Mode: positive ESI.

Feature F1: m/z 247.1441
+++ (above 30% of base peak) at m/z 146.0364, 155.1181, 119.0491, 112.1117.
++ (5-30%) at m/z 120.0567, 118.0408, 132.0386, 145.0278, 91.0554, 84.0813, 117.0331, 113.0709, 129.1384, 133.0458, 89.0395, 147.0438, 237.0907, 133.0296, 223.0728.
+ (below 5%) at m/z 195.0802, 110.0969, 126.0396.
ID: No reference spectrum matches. Formula candidates: C14H19N2O2+ (score 0.76, explains 71%). Under C14H19N2O2+: fragments: 155.1181 C8H15N2O+, 147.0438 C9H7O2+, 145.0278 C9H5O2+, 119.0491 C8H7O+, 117.0331 C8H5O+, 113.0709 C5H9N2O+, 112.1117 C7H14N+, 110.0969 C7H12N+, 89.0395 C7H5+, 84.0813 C5H10N+. RT = 3.5 min

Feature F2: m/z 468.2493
+++ (above 30% of base peak) at m/z 177.0545 [C10H9O3+], 147.0436 [C9H7O2+], 204.1024 [C12H14NO2+], 234.1120 [C13H16NO3+], 322.2127 [C17H28N3O3+ (loss of C9H6O2)], 292.2015 [C16H26N3O2+ (loss of C10H8O3)].
++ (5-30%) at m/z 145.0275 [C9H5O2+], 468.2497 [C26H34N3O5+ precursor], 275.1758 [C16H23N2O2+ (loss of C10H11NO3)], 178.0580, 305.1859 [C17H25N2O3+ (loss of C9H9NO2)], 323.2148, 235.1181, 293.2035, 205.1045.
+ (below 5%) at m/z 148.0450, 251.1382 [C13H19N2O3+], 117.0340, 119.0489, 221.1273, 451.2226, 306.1902.
ID: Tentatively COc1cc(C=CC(=O)NCCCCN(CCCN)C(=O)C=Cc2ccc(O)cc2)ccc1O or a related isomer (C26H33N3O5, [M+H]+). Class: Cinnamic acids and derivatives. RT = 3.8 min.
Structure candidates for C26H33N3O5 [M+H]+, most likely first: 0.12 COc1cc(C=CC(=O)NCCCCN(CCCN)C(=O)C=Cc2ccc(O)cc2)ccc1O; 0.11 COc1cc(C=CC(=O)NCCCCNCCCNC(=O)C=Cc2ccc(O)cc2)ccc1O; 0.10 COc1cc(C=CC(=O)N(CCCCN)CCCNC(=O)C=Cc2ccc(O)cc2)ccc1O; 0.05 COc1cc(C=CC(=O)NCCCNCCCCNC(=O)C=Cc2ccc(O)cc2)ccc1O; 0.62 something else

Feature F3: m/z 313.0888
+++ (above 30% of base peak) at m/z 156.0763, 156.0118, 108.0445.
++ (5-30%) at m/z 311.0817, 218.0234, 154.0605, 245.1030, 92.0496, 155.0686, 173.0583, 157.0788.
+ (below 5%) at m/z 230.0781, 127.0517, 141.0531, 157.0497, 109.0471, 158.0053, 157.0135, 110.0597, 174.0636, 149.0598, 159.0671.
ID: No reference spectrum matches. Formula: undetermined. Low-mass fragments fit 156.0763 C6H10N3O2+, 154.0605 C6H8N3O2+, 108.0445 C6H6NO+, 92.0496 C6H6N+. RT = 4.3 min

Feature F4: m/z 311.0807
+++ (above 30% of base peak) at m/z 156.0767 [C6H10N3O2+ from *Nc1cc(OC)nc(OC)n1], 156.0115 [C6H6NO2S+ from *S(=O)(=O)c1ccc(N)cc1], 108.0445 [C6H6NO+].
++ (5-30%) at m/z 311.0811 [C12H15N4O4S+ precursor], 245.1029 [C12H13N4O2+ (loss of H2O2S)], 154.0604 [C6H8N3O2+ from *Nc1cc(OC)nc(OC)n1], 92.0496 [C6H6N+ from *c1ccc(N)cc1], 173.0580, 218.0221 [C6H8N3O4S+ from *S(=O)(=O)Nc1cc(OC)nc(OC)n1], 155.0683, 157.0798.
+ (below 5%) at m/z 230.0791, 141.0526, 127.0501, 157.0485, 157.0144, 109.0475, 110.0604, 126.0660, 236.0344, 158.0085, 140.0451.
ID: [M+H]+ of C12H14N4O4S, probably Sulfadimethoxine, COc1cc(NS(=O)(=O)c2ccc(N)cc2)nc(OC)n1. Class: Benzene and substituted derivatives. RT = 4.3 min.
Structure candidates for C12H14N4O4S [M+H]+, most likely first: 0.79 Sulfadimethoxine, COc1cc(NS(=O)(=O)c2ccc(N)cc2)nc(OC)n1; 0.09 sulphamoprine, COc1cc(OC)nc(NS(=O)(=O)c2ccc(N)cc2)n1; 0.05 Sulfadoxine, COc1ncnc(NS(=O)(=O)c2ccc(N)cc2)c1OC; 0.07 something else

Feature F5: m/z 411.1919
+++ (above 30% of base peak) at m/z 177.0547 [C10H9O3+ feruloyl acylium], 147.0439 [C9H7O2+ coumaroyl acylium], 145.0283 [C9H5O2+].
++ (5-30%) at m/z 178.0588, 235.1446 [C13H19N2O2+ from *NCCCCNC(=O)C=Cc1ccc(O)cc1], 265.1555 [C14H21N2O3+ (loss of C9H6O2)], 149.0600 [C9H9O2+], 148.0465, 117.0332 [C8H5O+].
+ (below 5%) at m/z 119.0488 [C8H7O+ from *C=Cc1ccc(O)cc1], 146.0319, 218.1166, 248.1255, 179.0611.
ID: [M+H]+ of C23H26N2O5, probably COc1cc(C=CC(=O)NCCCCNC(=O)C=Cc2ccc(O)cc2)ccc1O. RT = 4.5 min.
Structure candidates for C23H26N2O5 [M+H]+, most likely first: 0.72 COc1cc(C=CC(=O)NCCCCNC(=O)C=Cc2ccc(O)cc2)ccc1O; 0.04 Coumaroyl feruloylputrescine, COc1cc(C=CC(=O)N(CCCCN)C(=O)C=Cc2ccc(O)cc2)ccc1O; 0.24 something else

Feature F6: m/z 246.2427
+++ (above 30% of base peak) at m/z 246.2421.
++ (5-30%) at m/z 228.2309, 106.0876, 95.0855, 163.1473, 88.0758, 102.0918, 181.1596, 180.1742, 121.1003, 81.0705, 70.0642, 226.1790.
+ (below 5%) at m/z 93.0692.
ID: Tentative composition C14H32NO2+. RT = 5.1 min

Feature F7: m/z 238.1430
+++ (above 30% of base peak) at m/z 178.1225 [C11H16NO+ (loss of C2H4O2)].
++ (5-30%) at m/z 136.1116 [C9H14N+ (loss of C4H6O3)], 148.0754 [C9H10NO+ (loss of C4H10O2)], 109.0649 [C7H9O+ (loss of C6H11NO2)], 238.1435 [C13H20NO3+ precursor], 179.1262, 149.0829.
+ (below 5%) at m/z 119.0849 [C9H11+ (loss of C4H9NO3)], 150.1267 [C10H16N+ (loss of C3H4O3)], 135.1025, 162.0932, 139.0713, 108.0800, 137.0943, 121.0894, 180.1297, 137.1155, 95.0738, 107.0792.
ID: C13H20NO3+; most likely C13H19NO3 as [M+H]+. No structure assigned. RT = 5.4 min

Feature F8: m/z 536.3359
+++ (above 30% of base peak) at m/z 184.0732 [C5H15NO4P+].
++ (5-30%) at m/z 518.3245 [C26H49NO7P+ (loss of H2O)], 104.1072 [C5H14NO+], 519.3297, 185.0757, 500.3105.
+ (below 5%) at m/z 481.0842, 500.2435, 279.0380, 124.9998, 500.7497, 258.1092, 86.0961, 280.0584, 534.3086, 335.0280, 335.2569, 109.1014, 483.0957, 501.3167, 147.1125, 166.0630.
ID: C26H51NO8P+; most likely C26H50NO8P as [M+H]+. No structure assigned. Class: Glycerophospholipids. RT = 5.8 min

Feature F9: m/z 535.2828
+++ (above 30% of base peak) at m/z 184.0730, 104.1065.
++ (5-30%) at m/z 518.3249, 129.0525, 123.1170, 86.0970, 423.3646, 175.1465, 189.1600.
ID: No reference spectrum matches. Formula: undetermined. Low-mass fragments fit 123.1170 C9H15+, 104.1065 C5H14NO+, 86.0970 C5H12N+. Possible markers: 104.1065 (choline). RT = 6.1 min

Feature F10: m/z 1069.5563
+++ (above 30% of base peak) at m/z 423.3620 [C30H47O+], 424.3638.
++ (5-30%) at m/z 405.3514 [C30H45+], 145.0488 [C6H9O4+], 201.1634 [C15H21+], 147.0650 [C6H11O4+], 567.4073, 217.1939, 141.0186 [C6H5O4+], 599.3947 [C36H55O7+], 406.3506, 177.1634 [C13H21+], 129.0533, 441.3720 [C30H49O2+], 568.4079, 205.1581 [C14H21O+], 189.1646 [C14H21+].
+ (below 5%) at m/z 203.1810, 425.3633 [C26H49O4+], 581.3905, 127.0394 [C6H7O3+], 549.3989.
ID: [M+H]+ of C54H84O21; probably Soyasaponin bg, CC1=C(O)C(=O)CC(OC2CC(C)(C)CC3C4=CCC5C6(C)CCC(OC7OC(C(=O)O)C(O)C(O)C7OC7OC(CO)C(O)C(O)C7OC7OC(C)C(O)C(O)C7O)C(C)(CO)C6CCC5(C)C4(C)CCC23C)O1 or a near isomer. RT = 6.1 min.
Structure candidates for C54H84O21 [M+H]+, most likely first: 0.71 Soyasaponin bg, CC1=C(O)C(=O)CC(OC2CC(C)(C)CC3C4=CCC5C6(C)CCC(OC7OC(C(=O)O)C(O)C(O)C7OC7OC(CO)C(O)C(O)C7OC7OC(C)C(O)C(O)C7O)C(C)(CO)C6CCC5(C)C4(C)CCC23C)O1; 0.29 something else

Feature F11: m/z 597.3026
+++ (above 30% of base peak) at m/z 337.2736 [C21H37O3+].
++ (5-30%) at m/z 338.2767, 155.0106 [C3H8O5P+], 263.2364 [C18H31O+], 173.0201 [C3H10O6P+].
+ (below 5%) at m/z 98.9850 [H4O4P+], 261.0359, 335.0743, 123.1179, 109.1009, 95.0863, 135.1155, 339.2770, 121.1021, 245.2271, 161.1330, 317.0634, 133.0994, 163.1480, 137.1297, 107.0859, 149.1340.
ID: Tentatively the lipid LPI 18:2 (C27H49O12P, [M+H]+). RT = 6.6 min

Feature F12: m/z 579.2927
+++ (above 30% of base peak) at m/z 155.0105 [C3H8O5P+].
++ (5-30%) at m/z 337.2739 [C21H37O3+], 263.2372 [C18H31O+], 245.2245, 184.0730 [C9H12O4+•], 338.2771, 98.9865, 109.1000, 95.0859 [C7H11+], 121.1025, 425.2876, 133.1025, 317.0620 [C9H18O10P+], 93.0742, 135.1169 [C10H15+].
+ (below 5%) at m/z 264.2342.
ID: Tentative composition C27H48O11P+. RT = 6.6 min

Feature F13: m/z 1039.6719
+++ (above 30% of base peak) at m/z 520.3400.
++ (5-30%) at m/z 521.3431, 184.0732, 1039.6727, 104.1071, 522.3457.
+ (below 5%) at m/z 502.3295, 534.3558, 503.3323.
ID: Tentative composition C52H101N2O14P2+. Some main peaks are unassigned, so the spectrum may be mixed. RT = 6.8 min

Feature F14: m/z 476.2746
+++ (above 30% of base peak) at m/z 433.2323 [C19H39NaO7P+ (loss of C2H5N)], 313.2729 [C19H37O3+ (loss of C2H7NNaO4P)].
++ (5-30%) at m/z 434.2372, 415.2250, 195.0033 [C3H9NaO6P+], 314.2780, 163.0384 [C9H7O3+], 476.2790 [C21H44NNaO7P+ precursor], 416.2290, 353.2627, 449.1923.
+ (below 5%) at m/z 120.9648, 184.0703, 176.9909, 467.2041, 435.2445, 145.9946, 104.1076, 125.0000, 450.2007, 308.9390, 164.0435.
ID: Tentatively the lipid LPE 16:0 (C21H44NO7P, [M+Na]+). RT = 7.0 min

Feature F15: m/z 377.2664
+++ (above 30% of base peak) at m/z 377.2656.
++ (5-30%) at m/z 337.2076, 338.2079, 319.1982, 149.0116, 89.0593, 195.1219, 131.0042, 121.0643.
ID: Ion formula C21H38NaO4+; adduct and structure open. This ion alone may not settle the call. RT = 8.1 min

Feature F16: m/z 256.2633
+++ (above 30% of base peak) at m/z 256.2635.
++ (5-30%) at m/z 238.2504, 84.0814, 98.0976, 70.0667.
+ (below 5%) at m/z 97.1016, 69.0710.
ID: Ion formula C16H34NO+; adduct and structure open. This scan alone may not settle the call. RT = 9.2 min

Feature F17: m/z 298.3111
+++ (above 30% of base peak) at m/z 298.3100 [C19H40NO+ precursor].
++ (5-30%) at m/z 256.2633 [C16H34NO+ (loss of C3H6)], 257.2647.
+ (below 5%) at m/z 116.1087.
ID: C19H40NO+; most likely C19H39NO as [M+H]+. No structure assigned. Class: Fatty Acyls. RT = 9.2 min.
Structure candidates for C19H39NO [M+H]+, most likely first: 0.15 Hexadecanoic acid propylamide, CCCCCCCCCCCCCCCC(=O)NCCC; 0.09 Palmitoylisopropylamide, CCCCCCCCCCCCCCCC(=O)NC(C)C; 0.76 something else

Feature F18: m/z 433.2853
+++ (above 30% of base peak) at m/z 216.1368, 433.2846 [C28H37N2O2+ precursor], 375.2069 [C24H27N2O2+ (loss of C4H10)], 231.1488 [C14H19N2O+], 377.2226 [C24H29N2O2+ (loss of C4H8)], 188.1059.
++ (5-30%) at m/z 203.1181 [C12H15N2O+], 376.2119, 416.2587 [C28H34NO2+ (loss of NH3)], 217.1413, 349.1903 [C22H25N2O2+ (loss of C6H12)], 202.1227 [C13H16NO+], 417.2575, 418.2608 [C27H34N2O2+•], 361.1927, 333.1597 [C21H21N2O2+ (loss of C7H16)], 378.2270, 214.1227 [C14H16NO+], 389.2227 [C25H29N2O2+ (loss of C3H8)], 362.2012, 232.1513, 372.1969.
ID: Ion formula C28H37N2O2+; adduct and structure open. RT = 9.3 min

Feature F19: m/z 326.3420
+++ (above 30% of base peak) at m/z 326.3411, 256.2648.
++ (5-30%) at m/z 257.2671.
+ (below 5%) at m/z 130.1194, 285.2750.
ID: Ion formula C21H44NO+; adduct and structure open. RT = 9.5 min

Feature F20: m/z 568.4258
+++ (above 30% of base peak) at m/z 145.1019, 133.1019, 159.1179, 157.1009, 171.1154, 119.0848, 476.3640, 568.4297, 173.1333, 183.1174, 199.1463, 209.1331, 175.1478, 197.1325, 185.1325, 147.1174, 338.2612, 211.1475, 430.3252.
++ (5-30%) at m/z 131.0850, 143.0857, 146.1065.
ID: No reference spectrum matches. Formula: undetermined. Low-mass fragments fit 157.1009 C12H13+, 147.1174 C11H15+, 143.0857 C11H11+, 131.0850 C10H11+. RT = 9.6 min

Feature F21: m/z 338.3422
+++ (above 30% of base peak) at m/z 338.3413 [C22H44NO+ precursor], 135.1174 [C10H15+], 97.1009 [C7H13+], 83.0865 [C6H11+], 149.1326 [C11H17+ (loss of C11H27NO)], 114.0913 [C6H12NO+], 121.1011 [C9H13+], 303.3051 [C22H39+ (loss of H2O + NH3)], 111.0808 [C7H11O+], 100.0761 [C5H10NO+], 139.1118 [C9H15O+ (loss of C13H29N)], 97.0660, 111.1162 [C8H15+], 128.1069 [C7H14NO+], 107.0855 [C8H11+], 321.3165 [C22H41O+ (loss of NH3)], 95.0855 [C7H11+], 109.1010 [C8H13+], 81.0701 [C6H9+], 163.1477 [C12H19+ (loss of C10H25NO)], 69.0713.
++ (5-30%) at m/z 142.1227 [C8H16NO+ (loss of C14H28)].
ID: C22H44NO+; most likely C22H43NO as [M+H]+. No structure assigned. Class: Fatty Acyls. RT = 9.7 min

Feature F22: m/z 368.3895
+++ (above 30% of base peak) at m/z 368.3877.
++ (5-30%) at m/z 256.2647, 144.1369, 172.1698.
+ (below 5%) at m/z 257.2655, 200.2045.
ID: Ion formula C24H50NO+; adduct and structure open. This scan alone may not settle the call. RT = 10.3 min

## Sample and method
Source given for the study: food metagenome
Instrument: maXis
Run details: material: Grain_mixtures_zoo_foods_corn_base; food description: Zeigler Crane maintenance; extract: ethanol; method: C18 RP-UHPLC, positive mode LC-MS/MS, Bruker maXis Impact
Title: GFOP - Food - Plate22 grain complex
